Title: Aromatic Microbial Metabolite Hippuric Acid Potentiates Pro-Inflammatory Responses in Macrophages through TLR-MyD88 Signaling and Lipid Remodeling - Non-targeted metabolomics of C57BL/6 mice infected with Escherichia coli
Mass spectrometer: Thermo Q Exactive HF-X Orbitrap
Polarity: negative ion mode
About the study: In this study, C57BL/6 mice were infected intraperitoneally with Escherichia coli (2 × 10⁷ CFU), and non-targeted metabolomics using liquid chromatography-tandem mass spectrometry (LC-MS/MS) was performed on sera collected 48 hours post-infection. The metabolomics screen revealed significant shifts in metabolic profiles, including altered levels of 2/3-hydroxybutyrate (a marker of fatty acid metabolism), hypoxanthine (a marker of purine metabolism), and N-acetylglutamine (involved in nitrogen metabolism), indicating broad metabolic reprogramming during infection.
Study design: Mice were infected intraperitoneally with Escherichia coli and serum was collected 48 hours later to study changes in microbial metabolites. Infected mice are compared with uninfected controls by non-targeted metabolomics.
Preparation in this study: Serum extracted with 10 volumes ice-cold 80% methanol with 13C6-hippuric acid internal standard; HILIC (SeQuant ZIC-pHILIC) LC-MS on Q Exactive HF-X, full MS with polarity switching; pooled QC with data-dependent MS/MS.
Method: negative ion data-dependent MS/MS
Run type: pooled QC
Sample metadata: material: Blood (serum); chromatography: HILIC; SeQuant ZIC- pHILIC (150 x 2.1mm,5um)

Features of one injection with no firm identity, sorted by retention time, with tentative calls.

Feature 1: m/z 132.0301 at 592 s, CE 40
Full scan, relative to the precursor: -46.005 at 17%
{[76.404, 47], [88.040, 100] [C3H6NO2- loss of CO2], [95.922, 46]}
ID: Composition C4H6NO4-; not identified further. Likely class: Carboxylic acids and derivatives. This scan alone may not settle the call.

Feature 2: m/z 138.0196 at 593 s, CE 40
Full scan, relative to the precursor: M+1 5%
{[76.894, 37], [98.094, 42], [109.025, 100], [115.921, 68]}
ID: Best ion formula, uncertain: C6H4NO3-. Some main peaks are unassigned, so the spectrum may be mixed.

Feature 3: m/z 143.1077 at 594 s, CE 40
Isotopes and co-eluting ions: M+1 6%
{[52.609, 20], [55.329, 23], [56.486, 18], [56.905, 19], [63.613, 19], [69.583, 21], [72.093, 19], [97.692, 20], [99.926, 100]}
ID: Best ion formula, uncertain: C8H15O2-. Some main peaks are unassigned, so the spectrum may be mixed.
